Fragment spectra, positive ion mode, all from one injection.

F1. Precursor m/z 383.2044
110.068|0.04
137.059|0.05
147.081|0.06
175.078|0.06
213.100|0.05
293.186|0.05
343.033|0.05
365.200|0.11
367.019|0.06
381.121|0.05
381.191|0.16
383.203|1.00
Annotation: Tentative composition C24H31O2S+. A better scan would help confirm this. tR 3.8 min.

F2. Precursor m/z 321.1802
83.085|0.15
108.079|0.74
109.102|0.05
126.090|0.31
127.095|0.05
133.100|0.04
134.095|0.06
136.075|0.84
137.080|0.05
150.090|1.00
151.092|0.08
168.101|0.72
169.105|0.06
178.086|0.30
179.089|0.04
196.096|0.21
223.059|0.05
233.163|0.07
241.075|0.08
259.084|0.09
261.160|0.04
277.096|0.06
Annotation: C17H25N2O4+; most likely C17H24N2O4 as [M+H]+. No structure assigned. tR 4.0 min.
Peak assignments: 83.085: C6H11+ | 108.079: C7H10N+ | 126.090: C7H12NO+ | 133.100: C10H13+ | 134.095: C9H12N+ | 136.075: C8H10NO+ | 150.090: C9H12NO+ | 168.101: C9H14NO2+ | 178.086: C10H12NO2+ | 196.096: C10H14NO3+ | 233.163: C14H21N2O+

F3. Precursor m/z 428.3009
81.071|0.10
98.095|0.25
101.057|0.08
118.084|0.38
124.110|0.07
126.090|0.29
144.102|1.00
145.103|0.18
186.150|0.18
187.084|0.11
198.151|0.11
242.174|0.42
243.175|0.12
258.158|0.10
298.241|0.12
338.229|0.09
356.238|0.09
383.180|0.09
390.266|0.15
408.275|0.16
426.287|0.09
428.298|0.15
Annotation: Tentative composition C23H42NO6+. tR 4.3 min.
Peak assignments: 98.095: C6H12N+ | 118.084: C5H12NO2+ | 124.110: C8H14N+ | 126.090: C7H12NO+ | 144.102: C7H14NO2+ | 242.174: C13H24NO3+ | 338.229: C19H32NO4+ | 356.238: C19H34NO5+ | 428.298: C23H42NO6+ (precursor)
Structure candidates for C23H41NO6 [M+H]+, most likely first: CCCCCCC(CCCCCC(C(=O)O)C(=O)O)COC(=O)C1CCN(C)CC1 0.19 | other 0.81

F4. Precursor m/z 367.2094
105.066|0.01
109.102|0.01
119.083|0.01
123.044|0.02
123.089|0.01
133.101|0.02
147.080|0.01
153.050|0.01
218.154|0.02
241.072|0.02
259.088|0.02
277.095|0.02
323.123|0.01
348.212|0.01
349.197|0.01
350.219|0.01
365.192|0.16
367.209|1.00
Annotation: Tentative composition C18H32NaO6+. A better scan would help confirm this. tR 4.0 min.

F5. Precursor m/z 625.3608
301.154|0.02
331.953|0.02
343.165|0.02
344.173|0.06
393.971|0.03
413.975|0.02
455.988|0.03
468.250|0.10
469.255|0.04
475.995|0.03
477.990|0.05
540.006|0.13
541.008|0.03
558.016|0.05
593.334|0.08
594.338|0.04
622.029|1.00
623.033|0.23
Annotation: Ion formula C34H49N4O7+; adduct and structure open. A better scan would help confirm this. Some main peaks are unassigned, so the spectrum may be mixed. tR 4.2 min.

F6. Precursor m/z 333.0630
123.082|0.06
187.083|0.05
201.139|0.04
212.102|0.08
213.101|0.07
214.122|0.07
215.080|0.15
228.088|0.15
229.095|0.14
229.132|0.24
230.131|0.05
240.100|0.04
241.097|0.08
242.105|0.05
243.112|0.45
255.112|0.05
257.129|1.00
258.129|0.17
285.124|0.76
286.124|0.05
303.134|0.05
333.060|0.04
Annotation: Ion formula C12H14N4NaO4S+; adduct and structure open. This ion alone may not settle the call. Some main peaks are unassigned, so the spectrum may be mixed. tR 4.0 min.

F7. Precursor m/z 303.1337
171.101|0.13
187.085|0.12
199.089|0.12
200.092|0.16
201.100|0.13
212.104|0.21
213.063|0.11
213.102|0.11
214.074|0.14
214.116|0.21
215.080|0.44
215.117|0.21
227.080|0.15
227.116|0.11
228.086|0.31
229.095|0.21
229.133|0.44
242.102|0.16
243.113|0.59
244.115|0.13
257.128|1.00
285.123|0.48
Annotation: C16H19N2O4+; most likely C16H18N2O4 as [M+H]+. No structure assigned. A better scan would help confirm this. tR 3.9 min.
Peak assignments: 171.101: C9H15O3+ | 187.085: C11H11N2O+ | 201.100: C12H13N2O+ | 212.104: C14H14NO+ | 213.063: C12H9N2O2+ | 213.102: C13H13N2O+ | 215.080: C12H11N2O2+ | 215.117: C13H15N2O+ | 227.080: C13H11N2O2+ | 227.116: C14H15N2O+ | 229.095: C13H13N2O2+ | 229.133: C14H17N2O+ | 257.128: C15H17N2O2+ | 285.123: C16H17N2O3+
Structure candidates for C16H18N2O4 [M+H]+, most likely first: C=CC1=C(C)C(=O)NC1=CC1=C(C)C(CCC(=O)O)C(=O)N1 0.13 | C=CC1=C(C)C(=CC2=C(C)C(CCC(=O)O)C(=O)N2)NC1=O 0.12 | other 0.75

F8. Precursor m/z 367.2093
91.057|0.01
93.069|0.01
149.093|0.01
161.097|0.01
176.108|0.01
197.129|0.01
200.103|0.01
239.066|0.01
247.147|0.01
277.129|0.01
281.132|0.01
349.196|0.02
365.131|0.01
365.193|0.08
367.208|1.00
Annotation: Tentative composition C18H32NaO6+. A better scan would help confirm this. tR 4.1 min.

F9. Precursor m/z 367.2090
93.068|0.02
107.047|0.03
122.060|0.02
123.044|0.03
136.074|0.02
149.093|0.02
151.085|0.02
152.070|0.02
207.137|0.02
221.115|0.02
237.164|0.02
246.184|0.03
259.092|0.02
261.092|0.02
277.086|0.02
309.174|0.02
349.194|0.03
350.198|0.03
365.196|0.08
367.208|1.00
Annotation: Tentative composition C18H32NaO6+. A better scan would help confirm this. tR 4.0 min.

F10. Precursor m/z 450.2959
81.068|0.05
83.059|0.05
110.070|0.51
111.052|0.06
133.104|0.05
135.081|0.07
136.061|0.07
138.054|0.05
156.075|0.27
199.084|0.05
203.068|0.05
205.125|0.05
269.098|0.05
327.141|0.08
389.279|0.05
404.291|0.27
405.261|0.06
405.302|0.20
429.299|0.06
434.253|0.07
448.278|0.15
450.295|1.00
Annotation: Tentative composition C24H40N3O5+. tR 4.3 min.

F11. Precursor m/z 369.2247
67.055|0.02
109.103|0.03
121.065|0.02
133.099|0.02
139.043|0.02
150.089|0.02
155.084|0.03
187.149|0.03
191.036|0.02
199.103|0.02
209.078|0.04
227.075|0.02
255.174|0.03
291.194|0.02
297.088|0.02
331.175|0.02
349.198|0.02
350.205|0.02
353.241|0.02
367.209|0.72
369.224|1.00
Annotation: Tentative composition C18H34NaO6+. A better scan would help confirm this. tR 3.9 min.

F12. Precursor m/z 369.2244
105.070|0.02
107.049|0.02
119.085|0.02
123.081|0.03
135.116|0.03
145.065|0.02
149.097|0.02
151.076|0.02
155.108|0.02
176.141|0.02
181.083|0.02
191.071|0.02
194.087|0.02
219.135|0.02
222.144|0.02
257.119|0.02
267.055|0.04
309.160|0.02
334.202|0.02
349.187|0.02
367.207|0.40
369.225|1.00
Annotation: Tentative composition C18H34NaO6+. A better scan would help confirm this. tR 3.9 min.

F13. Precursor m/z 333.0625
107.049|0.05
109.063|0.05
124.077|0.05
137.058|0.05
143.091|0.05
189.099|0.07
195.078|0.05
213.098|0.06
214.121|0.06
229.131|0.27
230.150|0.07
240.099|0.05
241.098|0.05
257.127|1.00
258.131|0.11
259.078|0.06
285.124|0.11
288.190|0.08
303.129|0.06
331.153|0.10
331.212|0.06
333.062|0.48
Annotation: Ion formula C12H14N4NaO4S+; adduct and structure open. This ion alone may not settle the call. Some main peaks are unassigned, so the spectrum may be mixed. tR 3.9 min.

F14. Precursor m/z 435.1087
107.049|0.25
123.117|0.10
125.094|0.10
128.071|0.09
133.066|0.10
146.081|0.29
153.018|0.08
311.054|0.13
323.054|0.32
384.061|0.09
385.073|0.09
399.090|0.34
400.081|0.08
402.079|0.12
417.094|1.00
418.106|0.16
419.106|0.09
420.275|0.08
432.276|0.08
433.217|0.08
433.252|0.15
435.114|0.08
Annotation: C24H19O8+; most likely C24H18O8 as [M+H]+. No structure assigned. A better scan would help confirm this. tR 4.1 min.
Peak assignments: 107.049: C7H7O+ | 153.018: C7H5O4+ | 311.054: C17H11O6+ | 323.054: C18H11O6+ | 417.094: C24H17O7+

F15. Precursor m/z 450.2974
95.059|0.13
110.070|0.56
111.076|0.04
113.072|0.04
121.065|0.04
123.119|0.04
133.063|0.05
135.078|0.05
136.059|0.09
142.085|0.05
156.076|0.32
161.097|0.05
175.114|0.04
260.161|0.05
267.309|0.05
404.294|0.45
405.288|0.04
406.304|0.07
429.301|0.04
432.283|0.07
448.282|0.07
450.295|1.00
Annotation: Ion formula C24H40N3O5+; adduct and structure open. A better scan would help confirm this. tR 4.2 min.
Peak assignments: 95.059: C5H7N2+ | 110.070: C5H8N3+ | 121.065: C8H9O+ | 133.063: C9H9O+ | 136.059: C4H10NO4+ | 142.085: C7H12NO2+ | 156.076: C6H10N3O2+ | 260.161: C16H22NO2+ | 406.304: C23H40N3O3+ | 432.283: C24H38N3O4+ | 450.295: C24H40N3O5+ (precursor)

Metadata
Organism or sample type: Ceratotherium simum simum
Mass spectrometer: maXis
Study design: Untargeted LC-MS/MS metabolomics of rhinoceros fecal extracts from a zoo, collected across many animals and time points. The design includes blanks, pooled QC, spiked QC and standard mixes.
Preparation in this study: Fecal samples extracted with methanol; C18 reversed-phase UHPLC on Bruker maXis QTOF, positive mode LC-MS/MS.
Material: feces
Extract: methanol
Method: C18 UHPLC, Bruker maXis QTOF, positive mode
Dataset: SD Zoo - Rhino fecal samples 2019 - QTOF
Keywords: rhino, transition, fecal metabolome
